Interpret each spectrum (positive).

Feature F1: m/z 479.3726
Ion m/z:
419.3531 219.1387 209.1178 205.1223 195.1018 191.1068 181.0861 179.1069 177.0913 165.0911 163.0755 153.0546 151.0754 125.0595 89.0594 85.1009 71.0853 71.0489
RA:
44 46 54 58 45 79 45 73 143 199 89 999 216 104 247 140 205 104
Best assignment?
Fragments with one fitting formula: 165.0911 C10H13O2+, 153.0546 C8H9O3+, 151.0754 C9H11O2+, 125.0595 C7H9O2+, 89.0594 C4H9O2+, 85.1009 C6H13+, 71.0853 C5H11+, 71.0489 C4H7O+. Often a marker: 89.0594 (polyethylene glycol unit); isomers are possible. RT = 16.7 min

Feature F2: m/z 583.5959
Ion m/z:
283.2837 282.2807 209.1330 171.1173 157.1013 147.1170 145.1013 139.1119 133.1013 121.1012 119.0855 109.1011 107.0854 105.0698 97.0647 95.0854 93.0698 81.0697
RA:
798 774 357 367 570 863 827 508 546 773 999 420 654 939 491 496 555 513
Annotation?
Fragments with one fitting formula: 157.1013 C12H13+, 147.1170 C11H15+, 145.1013 C11H13+, 139.1119 C9H15O+, 133.1013 C10H13+, 121.1012 C9H13+, 119.0855 C9H11+, 109.1011 C8H13+, 107.0854 C8H11+, 105.0698 C8H9+, 97.0647 C6H9O+, 95.0854 C7H11+, 93.0698 C7H9+, 81.0697 C6H9+. RT = 16.7 min

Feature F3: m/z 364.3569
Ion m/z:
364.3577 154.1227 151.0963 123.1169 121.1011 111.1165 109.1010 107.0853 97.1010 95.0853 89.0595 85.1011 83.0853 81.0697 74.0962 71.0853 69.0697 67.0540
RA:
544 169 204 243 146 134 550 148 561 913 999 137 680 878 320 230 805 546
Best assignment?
Ion formula probably C24H46NO+. Confidence 0.72. RT = 16.7 min.
Fragment ions: 67.0540 C5H7+ | 69.0697 C5H9+ | 71.0853 C5H11+ | 74.0962 C4H12N+ | 81.0697 C6H9+ | 83.0853 C6H11+ | 85.1011 C6H13+ | 95.0853 C7H11+ | 97.1010 C7H13+ | 107.0853 C8H11+ | 109.1010 C8H13+ | 111.1165 C8H15+ | 121.1011 C9H13+ | 123.1169 C9H15+ | 154.1227 C9H16NO+ | 364.3577 C24H46NO+ (precursor)

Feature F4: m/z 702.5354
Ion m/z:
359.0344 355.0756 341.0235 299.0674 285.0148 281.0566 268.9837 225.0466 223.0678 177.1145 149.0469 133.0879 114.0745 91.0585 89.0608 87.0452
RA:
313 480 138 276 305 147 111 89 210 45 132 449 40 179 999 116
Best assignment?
Ion formula probably C35H76NO12+. A better scan would help confirm this. RT = 16.8 min

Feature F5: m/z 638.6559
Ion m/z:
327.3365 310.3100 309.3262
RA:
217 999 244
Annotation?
Candidate ion formulas, none certain: C40H84N3O2+ (score 0.43, explains 100%). RT = 16.9 min

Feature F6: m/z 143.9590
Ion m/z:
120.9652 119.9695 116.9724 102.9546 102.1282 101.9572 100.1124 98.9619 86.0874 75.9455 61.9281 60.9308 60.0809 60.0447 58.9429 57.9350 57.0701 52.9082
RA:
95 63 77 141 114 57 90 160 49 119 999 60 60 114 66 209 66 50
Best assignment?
Reads as inorganic or metal-containing ion. Confidence 0.80. RT = 16.9 min

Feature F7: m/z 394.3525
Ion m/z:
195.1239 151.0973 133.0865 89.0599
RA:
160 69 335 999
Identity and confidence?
Fragments with one fitting formula: 151.0973 C7H11N4+, 89.0599 C4H9O2+. Often a marker: 89.0599 (polyethylene glycol unit); isomers are possible. RT = 16.7 min

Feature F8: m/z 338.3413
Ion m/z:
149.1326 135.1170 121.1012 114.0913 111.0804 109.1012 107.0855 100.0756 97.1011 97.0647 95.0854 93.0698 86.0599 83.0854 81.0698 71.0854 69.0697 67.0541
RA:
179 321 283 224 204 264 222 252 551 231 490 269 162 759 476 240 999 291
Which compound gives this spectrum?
Likely formula C22H43NO ([M+H]+, ion C22H44NO+). Likely class: Fatty Acyls. Confidence 0.93. RT = 16.8 min.
Fragment ions: 67.0541 C5H7+ | 69.0697 C5H9+ | 71.0854 C5H11+ | 81.0698 C6H9+ | 83.0854 C6H11+ | 86.0599 C4H8NO+ | 93.0698 C7H9+ | 95.0854 C7H11+ | 97.0647 C6H9O+ | 97.1011 C7H13+ | 100.0756 C5H10NO+ | 107.0855 C8H11+ | 109.1012 C8H13+ | 111.0804 C7H11O+ | 114.0913 C6H12NO+ | 121.1012 C9H13+ | 135.1170 C10H15+ | 149.1326 C11H17+

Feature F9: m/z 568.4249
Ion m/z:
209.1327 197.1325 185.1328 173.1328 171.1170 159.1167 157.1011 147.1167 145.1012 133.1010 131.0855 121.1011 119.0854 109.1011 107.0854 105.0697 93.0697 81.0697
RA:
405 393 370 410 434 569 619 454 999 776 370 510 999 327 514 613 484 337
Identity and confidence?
Ion formula probably C40H55O2+. What was isolated is the M+1 isotope of that ion. Confidence 0.82. RT = 16.7 min

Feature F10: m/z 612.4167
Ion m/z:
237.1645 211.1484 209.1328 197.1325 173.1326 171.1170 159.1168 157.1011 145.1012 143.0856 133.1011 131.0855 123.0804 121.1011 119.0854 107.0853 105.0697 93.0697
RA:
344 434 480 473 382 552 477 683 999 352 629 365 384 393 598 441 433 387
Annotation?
Candidate ion formulas, none certain: C39H54N3O3+ (score 0.20, explains 96%). Fragments with one fitting formula: 173.1326 C13H17+, 171.1170 C13H15+, 159.1168 C12H15+, 157.1011 C12H13+, 145.1012 C11H13+, 143.0856 C11H11+, 133.1011 C10H13+, 131.0855 C10H11+, 123.0804 C8H11O+, 121.1011 C9H13+, 119.0854 C9H11+, 107.0853 C8H11+, 105.0697 C8H9+, 93.0697 C7H9+. RT = 16.6 min

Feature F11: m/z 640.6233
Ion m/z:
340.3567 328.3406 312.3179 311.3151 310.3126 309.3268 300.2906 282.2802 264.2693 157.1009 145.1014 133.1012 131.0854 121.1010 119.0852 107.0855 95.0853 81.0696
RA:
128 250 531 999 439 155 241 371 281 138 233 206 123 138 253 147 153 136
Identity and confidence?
Composition C40H82NO4+; not identified further. A better scan would help confirm this. RT = 16.7 min

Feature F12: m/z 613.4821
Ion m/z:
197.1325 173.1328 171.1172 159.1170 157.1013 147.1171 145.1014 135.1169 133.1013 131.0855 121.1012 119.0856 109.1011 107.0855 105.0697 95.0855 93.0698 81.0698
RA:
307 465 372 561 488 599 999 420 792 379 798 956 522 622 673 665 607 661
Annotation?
Likely formula C39H64O5 ([M+H]+, ion C39H65O5+). Likely class: Glycerolipids. A better scan would help confirm this. Confidence 0.88. RT = 16.8 min.
Fragment ions: 81.0698 C6H9+ | 93.0698 C7H9+ | 95.0855 C7H11+ | 105.0697 C8H9+ | 107.0855 C8H11+ | 109.1011 C8H13+ | 119.0856 C9H11+ | 121.1012 C9H13+ | 131.0855 C10H11+ | 133.1013 C10H13+ | 135.1169 C10H15+ | 145.1014 C11H13+ | 147.1171 C11H15+ | 157.1013 C12H13+ | 159.1170 C12H15+ | 171.1172 C13H15+ | 173.1328 C13H17+ | 197.1325 C15H17+

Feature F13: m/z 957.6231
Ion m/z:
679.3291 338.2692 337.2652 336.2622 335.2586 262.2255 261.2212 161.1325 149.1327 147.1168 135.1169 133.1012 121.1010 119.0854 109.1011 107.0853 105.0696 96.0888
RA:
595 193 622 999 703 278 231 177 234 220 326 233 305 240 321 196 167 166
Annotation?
Fragments with one fitting formula: 161.1325 C12H17+, 149.1327 C11H17+, 147.1168 C11H15+, 135.1169 C10H15+, 133.1012 C10H13+, 121.1010 C9H13+, 119.0854 C9H11+, 109.1011 C8H13+, 107.0853 C8H11+, 105.0696 C8H9+. RT = 16.8 min

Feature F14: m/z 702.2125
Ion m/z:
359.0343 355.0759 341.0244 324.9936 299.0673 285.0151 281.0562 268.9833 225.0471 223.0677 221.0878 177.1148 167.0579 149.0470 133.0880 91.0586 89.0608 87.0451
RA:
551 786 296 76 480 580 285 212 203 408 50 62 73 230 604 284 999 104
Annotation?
Reads as siloxane background ion. A better scan would help confirm this. Confidence 0.93. RT = 16.8 min

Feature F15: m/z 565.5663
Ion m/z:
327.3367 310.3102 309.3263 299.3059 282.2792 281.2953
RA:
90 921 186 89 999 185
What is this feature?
Likely N-[2-(hexadecanoylamino)ethyl]octadecanamide, CCCCCCCCCCCCCCCCCC(=O)NCCNC(=O)CCCCCCCCCCCCCCC or a close isomer (C36H72N2O2, [M+H]+). Likely class: Fatty Acyls. Confidence 0.73. RT = 16.8 min.
Fragment ions: 281.2953 C18H37N2+ | 282.2792 C18H36NO+ | 299.3059 C18H39N2O+ | 309.3263 C20H41N2+ | 310.3102 C20H40NO+ | 327.3367 C20H43N2O+
Structure candidates for C36H72N2O2 [M+H]+, most likely first: N-[2-(hexadecanoylamino)ethyl]octadecanamide, CCCCCCCCCCCCCCCCCC(=O)NCCNC(=O)CCCCCCCCCCCCCCC: 73% | not listed: 27%

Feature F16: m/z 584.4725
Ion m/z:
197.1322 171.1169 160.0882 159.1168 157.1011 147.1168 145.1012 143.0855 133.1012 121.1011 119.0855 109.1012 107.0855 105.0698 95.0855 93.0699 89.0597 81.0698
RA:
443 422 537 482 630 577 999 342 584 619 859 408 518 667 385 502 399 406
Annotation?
Likely formula C30H62O9 ([M+NH4]+, ion C30H66NO9+). A better scan would help confirm this. Confidence 0.82. RT = 16.7 min.
Fragment ions: 81.0698 C6H9+ | 89.0597 C4H9O2+ | 93.0699 C7H9+ | 95.0855 C7H11+ | 105.0698 C8H9+ | 107.0855 C8H11+ | 109.1012 C8H13+ | 119.0855 C9H11+ | 121.1011 C9H13+ | 133.1012 C10H13+ | 143.0855 C11H11+ | 145.1012 C11H13+ | 147.1168 C11H15+ | 157.1011 C12H13+ | 159.1168 C12H15+ | 160.0882 C11H12O+• | 171.1169 C13H15+ | 197.1322 C15H17+
Structure candidates for C30H62O9 [M+NH4]+, most likely first: CCCCCCCCCCCCCCOCCOCCOCCOCCOCCOCCOCCOCCO: 46% | CCCCCCCCCCCCOCC(C)OCC(C)OCCOCCOCCOCCOCCOCCO: 5% | not listed: 49%

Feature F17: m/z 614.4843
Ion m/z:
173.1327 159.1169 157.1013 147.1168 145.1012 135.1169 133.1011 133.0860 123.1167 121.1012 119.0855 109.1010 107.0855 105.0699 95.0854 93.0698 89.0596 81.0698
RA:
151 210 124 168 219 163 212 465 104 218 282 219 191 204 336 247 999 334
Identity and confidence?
Ion formula probably C39H65O5+. RT = 16.8 min

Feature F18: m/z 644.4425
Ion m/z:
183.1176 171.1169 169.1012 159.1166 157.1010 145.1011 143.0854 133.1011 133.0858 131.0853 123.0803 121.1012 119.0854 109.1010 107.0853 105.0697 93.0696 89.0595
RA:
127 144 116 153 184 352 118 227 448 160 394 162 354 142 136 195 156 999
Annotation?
Fragments with one fitting formula: 171.1169 C13H15+, 169.1012 C13H13+, 159.1166 C12H15+, 157.1010 C12H13+, 145.1011 C11H13+, 143.0854 C11H11+, 133.1011 C10H13+, 133.0858 C6H13O3+, 131.0853 C10H11+, 123.0803 C8H11O+, 121.1012 C9H13+, 119.0854 C9H11+, 109.1010 C8H13+, 107.0853 C8H11+, 105.0697 C8H9+, 93.0696 C7H9+, 89.0595 C4H9O2+. Often a marker: 133.0858 (polyethylene glycol unit), 89.0595 (polyethylene glycol unit); isomers are possible. RT = 16.8 min

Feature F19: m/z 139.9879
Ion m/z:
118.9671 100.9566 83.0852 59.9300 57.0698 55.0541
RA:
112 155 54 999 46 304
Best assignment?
Unknown. RT = 16.7 min

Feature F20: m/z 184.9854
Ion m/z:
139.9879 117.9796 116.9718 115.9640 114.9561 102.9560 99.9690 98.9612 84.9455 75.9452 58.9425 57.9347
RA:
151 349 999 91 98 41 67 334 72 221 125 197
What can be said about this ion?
Reads as inorganic or metal-containing ion. Confidence 0.80. RT = 16.7 min

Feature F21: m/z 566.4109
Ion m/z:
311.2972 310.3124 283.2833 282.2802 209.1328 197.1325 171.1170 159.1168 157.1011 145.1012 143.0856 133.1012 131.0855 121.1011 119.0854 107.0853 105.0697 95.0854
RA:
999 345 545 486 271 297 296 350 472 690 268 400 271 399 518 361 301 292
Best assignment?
Fragments with one fitting formula: 171.1170 C13H15+, 159.1168 C12H15+, 157.1011 C12H13+, 145.1012 C11H13+, 143.0856 C11H11+, 133.1012 C10H13+, 131.0855 C10H11+, 121.1011 C9H13+, 119.0854 C9H11+, 107.0853 C8H11+, 105.0697 C8H9+, 95.0854 C7H11+. RT = 16.7 min

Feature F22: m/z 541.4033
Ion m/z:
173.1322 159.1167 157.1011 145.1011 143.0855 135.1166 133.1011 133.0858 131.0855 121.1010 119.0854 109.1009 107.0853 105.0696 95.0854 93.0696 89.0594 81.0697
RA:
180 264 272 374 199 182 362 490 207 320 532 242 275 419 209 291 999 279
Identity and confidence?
Ion formula probably C38H53O2+. Confidence 0.59. RT = 16.7 min.
Fragment ions: 81.0697 C6H9+ | 93.0696 C7H9+ | 95.0854 C7H11+ | 105.0696 C8H9+ | 107.0853 C8H11+ | 109.1009 C8H13+ | 119.0854 C9H11+ | 121.1010 C9H13+ | 131.0855 C10H11+ | 133.1011 C10H13+ | 135.1166 C10H15+ | 143.0855 C11H11+ | 145.1011 C11H13+ | 157.1011 C12H13+ | 159.1167 C12H15+ | 173.1322 C13H17+
Structure candidates for C38H52O2 [M+H]+, most likely first: CC(C=CC=C(C)C=CC1=C(C)CC(O)CC1(C)C)=CC=CC=C(C)C=CC=C(C)C=CC1CCC(O)C=C1C: 15% | CC(C=CC=C(C)C=CC1=C(C)CC(O)CC1C)=CC=CC=C(C)C=CC=C(C)C=CC1=C(C)CC(O)CC1C: 11% | CC(C=CC=C(C)C=CC1=CCC(O)CC1(C)C)=CC=CC=C(C)C=CC=C(C)C=CC1C=CC(O)CC1(C)C: 5% | CC(C=CC=C(C)C=CC1=C(C)CC(O)C1(C)C)=CC=CC=C(C)C=CC=C(C)C=CC1=C(C)CC(O)C1(C)C: 3% | not listed: 66%

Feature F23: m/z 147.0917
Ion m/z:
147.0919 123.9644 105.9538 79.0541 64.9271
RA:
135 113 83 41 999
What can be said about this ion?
Ion formula probably C9H11N2+. This spectrum alone may not be enough to confirm it. Much of the strong signal is not assigned to this ion. RT = 16.9 min

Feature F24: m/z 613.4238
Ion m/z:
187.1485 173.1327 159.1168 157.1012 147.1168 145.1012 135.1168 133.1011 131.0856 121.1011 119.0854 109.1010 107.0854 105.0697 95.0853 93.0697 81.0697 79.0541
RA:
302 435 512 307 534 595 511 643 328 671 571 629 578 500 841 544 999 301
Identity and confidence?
Ion formula probably C41H57O4+. Confidence 0.72. RT = 16.8 min.
Fragment ions: 79.0541 C6H7+ | 81.0697 C6H9+ | 93.0697 C7H9+ | 95.0853 C7H11+ | 105.0697 C8H9+ | 107.0854 C8H11+ | 109.1010 C8H13+ | 119.0854 C9H11+ | 121.1011 C9H13+ | 131.0856 C10H11+ | 133.1011 C10H13+ | 135.1168 C10H15+ | 145.1012 C11H13+ | 147.1168 C11H15+ | 157.1012 C12H13+ | 159.1168 C12H15+ | 173.1327 C13H17+ | 187.1485 C14H19+

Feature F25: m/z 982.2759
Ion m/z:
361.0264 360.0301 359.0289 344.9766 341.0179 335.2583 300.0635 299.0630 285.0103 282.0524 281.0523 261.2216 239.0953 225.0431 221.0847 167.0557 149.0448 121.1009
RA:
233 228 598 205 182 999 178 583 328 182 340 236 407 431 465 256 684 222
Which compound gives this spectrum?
Fragments with one fitting formula: 167.0557 C6H7N4O2+, 121.1009 C9H13+. RT = 16.7 min

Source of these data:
Organism: Piper
Instrument: Orbitrap ID-X
Preparation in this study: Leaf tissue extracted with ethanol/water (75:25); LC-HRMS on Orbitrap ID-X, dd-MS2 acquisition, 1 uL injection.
Extract: ethanol/water 75:25
Method: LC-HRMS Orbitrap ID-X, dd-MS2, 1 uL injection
Material: leaf
Dataset: Piper Plants LC-HRMS Screening
